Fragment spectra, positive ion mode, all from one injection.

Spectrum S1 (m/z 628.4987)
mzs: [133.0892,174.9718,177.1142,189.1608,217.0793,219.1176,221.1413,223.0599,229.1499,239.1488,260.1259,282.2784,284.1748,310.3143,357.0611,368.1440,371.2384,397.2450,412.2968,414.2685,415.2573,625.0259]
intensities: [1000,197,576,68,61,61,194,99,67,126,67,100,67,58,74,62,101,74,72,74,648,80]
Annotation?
Tentative composition C32H70NO10+. Observed at 587 s.

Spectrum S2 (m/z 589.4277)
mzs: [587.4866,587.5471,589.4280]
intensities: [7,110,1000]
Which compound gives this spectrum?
Tentative composition C30H62NaO9+. This ion alone may not settle the call. Observed at 588 s.

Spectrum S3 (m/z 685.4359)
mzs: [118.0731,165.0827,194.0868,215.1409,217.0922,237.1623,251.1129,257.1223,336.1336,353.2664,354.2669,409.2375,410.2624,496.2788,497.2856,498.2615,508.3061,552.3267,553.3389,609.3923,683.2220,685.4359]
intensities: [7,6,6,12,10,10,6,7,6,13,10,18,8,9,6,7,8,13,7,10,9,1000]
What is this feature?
Tentative composition C42H63NaO4P+. This ion alone may not settle the call. Observed at 595 s.

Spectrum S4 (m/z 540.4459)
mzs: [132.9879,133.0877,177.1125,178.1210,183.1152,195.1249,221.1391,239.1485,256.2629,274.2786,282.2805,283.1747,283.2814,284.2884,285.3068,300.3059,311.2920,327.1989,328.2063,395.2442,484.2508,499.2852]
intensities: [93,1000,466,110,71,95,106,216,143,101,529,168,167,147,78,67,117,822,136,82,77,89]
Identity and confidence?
Tentative composition C28H62NO8+. Estimated probability 0.74. Observed at 595 s.
Peak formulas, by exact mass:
- 178.1210 = C11H16NO+
- 183.1152 = C14H15+
- 239.1485 = C10H23O6+
- 256.2629 = C16H34NO+
- 283.1747 = C12H27O7+
- 327.1989 = C14H31O8+

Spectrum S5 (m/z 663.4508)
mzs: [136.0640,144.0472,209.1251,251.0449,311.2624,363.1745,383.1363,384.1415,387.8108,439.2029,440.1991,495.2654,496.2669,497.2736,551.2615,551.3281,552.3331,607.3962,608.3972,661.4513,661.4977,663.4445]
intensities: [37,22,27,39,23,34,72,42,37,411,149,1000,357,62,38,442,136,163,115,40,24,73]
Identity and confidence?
Likely Tris(2,4-di-tert-butylphenyl)phosphate, CC(C)(C)c1ccc(OP(=O)(Oc2ccc(C(C)(C)C)cc2C(C)(C)C)Oc2ccc(C(C)(C)C)cc2C(C)(C)C)c(C(C)(C)C)c1 (C42H63O4P, [M+H]+). Likely class: Organic phosphoric acids and derivatives. Estimated probability 0.83. Observed at 599 s.
Peak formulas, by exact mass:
- 439.2029 = C26H32O4P+
- 495.2654 = C30H40O4P+
- 551.3281 = C34H48O4P+
- 608.3972 = C38H57O4P+•
- 663.4445 = precursor
Possible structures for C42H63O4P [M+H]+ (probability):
- Tris(2,4-di-tert-butylphenyl)phosphate, CC(C)(C)c1ccc(OP(=O)(Oc2ccc(C(C)(C)C)cc2C(C)(C)C)Oc2ccc(C(C)(C)C)cc2C(C)(C)C)c(C(C)(C)C)c1: 83%
- not listed: 17%

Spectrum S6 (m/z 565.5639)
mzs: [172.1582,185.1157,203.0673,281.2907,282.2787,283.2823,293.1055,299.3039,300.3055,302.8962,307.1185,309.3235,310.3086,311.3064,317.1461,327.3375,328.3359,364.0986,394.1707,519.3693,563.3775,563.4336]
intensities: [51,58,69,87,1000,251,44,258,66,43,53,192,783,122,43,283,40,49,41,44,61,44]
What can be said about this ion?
[M+H]+ of C36H72N2O2; probably N-[2-(hexadecanoylamino)ethyl]octadecanamide, CCCCCCCCCCCCCCCCCC(=O)NCCNC(=O)CCCCCCCCCCCCCCC or a near isomer. Estimated probability 0.72. Observed at 600 s.
Peak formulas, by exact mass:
- 282.2787 = C18H36NO+
- 299.3039 = C18H39N2O+
- 309.3235 = C20H41N2+
- 310.3086 = C20H40NO+
- 311.3064 = C19H39N2O+
- 327.3375 = C20H43N2O+
Possible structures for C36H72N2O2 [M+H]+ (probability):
- N-[2-(hexadecanoylamino)ethyl]octadecanamide, CCCCCCCCCCCCCCCCCC(=O)NCCNC(=O)CCCCCCCCCCCCCCC: 72%
- not listed: 28%

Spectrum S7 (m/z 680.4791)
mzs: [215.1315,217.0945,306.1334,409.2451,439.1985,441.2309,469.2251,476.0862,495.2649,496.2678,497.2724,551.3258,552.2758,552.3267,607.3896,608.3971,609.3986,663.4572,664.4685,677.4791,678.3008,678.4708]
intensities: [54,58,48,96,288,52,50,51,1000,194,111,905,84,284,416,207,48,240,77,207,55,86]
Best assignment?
Likely Tris(2,4-di-tert-butylphenyl)phosphate, CC(C)(C)c1ccc(OP(=O)(Oc2ccc(C(C)(C)C)cc2C(C)(C)C)Oc2ccc(C(C)(C)C)cc2C(C)(C)C)c(C(C)(C)C)c1 (C42H63O4P, [M+NH4]+). Likely class: Organic phosphoric acids and derivatives. A better scan would help confirm this. Estimated probability 0.75. Observed at 602 s.
Peak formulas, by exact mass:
- 495.2649 = C30H40O4P+
- 551.3258 = C34H48O4P+
- 607.3896 = C38H56O4P+ (C4H11N lost)
- 608.3971 = C38H57O4P+•
Possible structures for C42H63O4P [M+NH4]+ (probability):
- Tris(2,4-di-tert-butylphenyl)phosphate, CC(C)(C)c1ccc(OP(=O)(Oc2ccc(C(C)(C)C)cc2C(C)(C)C)Oc2ccc(C(C)(C)C)cc2C(C)(C)C)c(C(C)(C)C)c1: 75%
- not listed: 25%

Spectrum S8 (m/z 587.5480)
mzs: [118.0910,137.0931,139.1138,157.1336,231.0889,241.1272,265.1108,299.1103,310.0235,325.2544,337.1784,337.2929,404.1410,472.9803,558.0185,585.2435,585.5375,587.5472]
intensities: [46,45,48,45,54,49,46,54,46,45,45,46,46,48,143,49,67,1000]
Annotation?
Composition C36H72N2NaO2+; not identified further. This ion alone may not settle the call. Observed at 604 s.

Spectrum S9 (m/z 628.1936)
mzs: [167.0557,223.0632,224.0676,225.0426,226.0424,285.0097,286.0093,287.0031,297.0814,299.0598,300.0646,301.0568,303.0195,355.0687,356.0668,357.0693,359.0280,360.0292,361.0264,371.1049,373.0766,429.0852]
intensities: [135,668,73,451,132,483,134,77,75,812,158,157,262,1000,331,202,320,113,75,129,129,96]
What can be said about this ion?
Reads as siloxane background ion. Estimated probability 0.95. Observed at 606 s.

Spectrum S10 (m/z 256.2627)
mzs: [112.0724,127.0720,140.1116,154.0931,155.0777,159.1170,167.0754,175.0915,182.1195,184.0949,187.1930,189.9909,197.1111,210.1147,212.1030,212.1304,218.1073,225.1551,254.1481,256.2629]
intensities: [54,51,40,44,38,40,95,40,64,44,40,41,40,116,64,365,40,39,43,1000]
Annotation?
Composition C16H34NO+; not identified further. A better scan would help confirm this. Observed at 608 s.

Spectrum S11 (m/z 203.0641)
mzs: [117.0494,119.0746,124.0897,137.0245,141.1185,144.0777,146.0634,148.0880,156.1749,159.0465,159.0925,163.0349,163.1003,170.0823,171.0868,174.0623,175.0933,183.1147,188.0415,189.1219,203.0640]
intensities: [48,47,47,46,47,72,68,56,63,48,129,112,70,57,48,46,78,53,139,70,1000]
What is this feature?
Tentative composition C11H11N2S+. A better scan would help confirm this. Observed at 610 s.

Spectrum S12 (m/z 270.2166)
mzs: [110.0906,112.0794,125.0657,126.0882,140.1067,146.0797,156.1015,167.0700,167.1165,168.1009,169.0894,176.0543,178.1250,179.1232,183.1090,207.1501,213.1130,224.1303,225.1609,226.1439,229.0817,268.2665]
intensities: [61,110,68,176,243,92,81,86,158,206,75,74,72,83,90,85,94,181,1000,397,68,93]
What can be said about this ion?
Composition C14H28N3O2+; not identified further. A better scan would help confirm this. Observed at 624 s.

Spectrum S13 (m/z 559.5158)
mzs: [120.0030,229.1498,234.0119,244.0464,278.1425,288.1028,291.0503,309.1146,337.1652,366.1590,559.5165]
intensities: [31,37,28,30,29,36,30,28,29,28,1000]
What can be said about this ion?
Tentative composition C34H68N2NaO2+. This ion alone may not settle the call. Observed at 627 s.

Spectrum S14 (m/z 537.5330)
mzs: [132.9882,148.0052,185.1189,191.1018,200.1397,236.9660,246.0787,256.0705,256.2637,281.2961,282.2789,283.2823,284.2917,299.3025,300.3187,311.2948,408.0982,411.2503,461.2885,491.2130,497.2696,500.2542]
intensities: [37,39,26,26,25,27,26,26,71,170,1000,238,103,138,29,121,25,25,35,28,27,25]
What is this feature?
Likely formula C34H68N2O2 ([M+H]+, ion C34H69N2O2+). Likely class: Fatty Acyls. Estimated probability 0.85. Observed at 628 s.
Peak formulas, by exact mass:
- 256.2637 = C16H34NO+
- 282.2789 = C18H36NO+
- 311.2948 = C20H39O2+
Possible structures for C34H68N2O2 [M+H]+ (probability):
- N-[2-(hexadecanoylamino)ethyl]hexadecanamide, CCCCCCCCCCCCCCCC(=O)NCCNC(=O)CCCCCCCCCCCCCCC: 52%
- not listed: 48%

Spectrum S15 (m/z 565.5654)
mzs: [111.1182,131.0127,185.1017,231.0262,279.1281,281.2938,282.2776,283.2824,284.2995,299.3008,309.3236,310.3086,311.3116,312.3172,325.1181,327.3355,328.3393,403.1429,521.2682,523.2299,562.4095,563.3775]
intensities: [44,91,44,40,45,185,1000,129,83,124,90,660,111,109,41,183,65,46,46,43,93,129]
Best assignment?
[M+H]+ of C36H72N2O2; probably N-[2-(hexadecanoylamino)ethyl]octadecanamide, CCCCCCCCCCCCCCCCCC(=O)NCCNC(=O)CCCCCCCCCCCCCCC or a near isomer. Likely class: Fatty Acyls. A better scan would help confirm this. Estimated probability 0.73. Observed at 631 s.
Peak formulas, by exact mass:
- 281.2938 = C18H37N2+
- 282.2776 = C18H36NO+
- 309.3236 = C20H41N2+
- 310.3086 = C20H40NO+
- 327.3355 = C20H43N2O+
Possible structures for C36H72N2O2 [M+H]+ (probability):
- N-[2-(hexadecanoylamino)ethyl]octadecanamide, CCCCCCCCCCCCCCCCCC(=O)NCCNC(=O)CCCCCCCCCCCCCCC: 73%
- not listed: 27%

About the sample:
Organism: Cutibacterium acnes
Mass spectrometer: maXis
Method: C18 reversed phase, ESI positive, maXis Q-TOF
Setting: anaerobic culture
Medium: BHI liquid medium
Material: culture supernatant XAD16 extract
Strain: KPA171202
Treatment: monoculture
Title: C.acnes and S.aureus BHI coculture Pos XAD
